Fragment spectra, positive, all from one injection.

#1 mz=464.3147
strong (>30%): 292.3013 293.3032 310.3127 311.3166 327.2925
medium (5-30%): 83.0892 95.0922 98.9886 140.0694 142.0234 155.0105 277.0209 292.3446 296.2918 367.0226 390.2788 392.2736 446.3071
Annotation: Tentatively the lipid LPE O-18:2 (C23H46NO6P, [M+H]+). RT = 426 s

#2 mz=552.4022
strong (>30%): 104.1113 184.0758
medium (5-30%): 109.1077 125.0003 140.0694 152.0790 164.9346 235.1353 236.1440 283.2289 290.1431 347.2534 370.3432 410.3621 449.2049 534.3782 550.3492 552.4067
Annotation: Tentatively the lipid LPC 20:0 (C28H58NO7P, [M+H]+). RT = 495 s

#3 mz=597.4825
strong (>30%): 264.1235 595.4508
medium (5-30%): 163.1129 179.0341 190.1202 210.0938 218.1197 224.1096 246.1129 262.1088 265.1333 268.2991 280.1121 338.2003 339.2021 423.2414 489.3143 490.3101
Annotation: Best ion formula, uncertain: C34H65N2O6+. This ion alone may not settle the call. RT = 633 s

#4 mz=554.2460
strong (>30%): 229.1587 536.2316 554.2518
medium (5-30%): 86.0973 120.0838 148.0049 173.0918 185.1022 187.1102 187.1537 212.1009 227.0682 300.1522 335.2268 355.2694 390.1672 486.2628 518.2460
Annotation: By mass alone: 173.0918 C7H13N2O3+, 86.0973 C5H12N+. RT = 248 s

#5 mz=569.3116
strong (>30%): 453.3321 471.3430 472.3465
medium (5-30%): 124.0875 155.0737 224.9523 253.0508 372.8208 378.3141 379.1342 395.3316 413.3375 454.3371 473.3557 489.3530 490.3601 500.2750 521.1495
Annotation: C28H50NaO8S+; most likely C28H50O8S as [M+Na]+. No structure assigned. RT = 333 s

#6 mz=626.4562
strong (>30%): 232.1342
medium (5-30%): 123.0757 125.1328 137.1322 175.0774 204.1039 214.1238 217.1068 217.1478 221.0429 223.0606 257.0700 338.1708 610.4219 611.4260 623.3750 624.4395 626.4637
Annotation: By mass alone: 137.1322 C10H17+, 125.1328 C9H17+. RT = 635 s

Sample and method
Organism or sample type: Mus musculus
MS platform: maXis
Study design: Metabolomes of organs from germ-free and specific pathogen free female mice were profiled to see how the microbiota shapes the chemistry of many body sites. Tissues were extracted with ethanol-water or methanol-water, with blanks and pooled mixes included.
Sample metadata: extract: ethanol-water (9:1); sex: female; genotype: germ free; health: healthy; method: extraction ethanol-water (9:1); C18 positive ESI
Title: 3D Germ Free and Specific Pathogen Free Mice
Tags: mouse
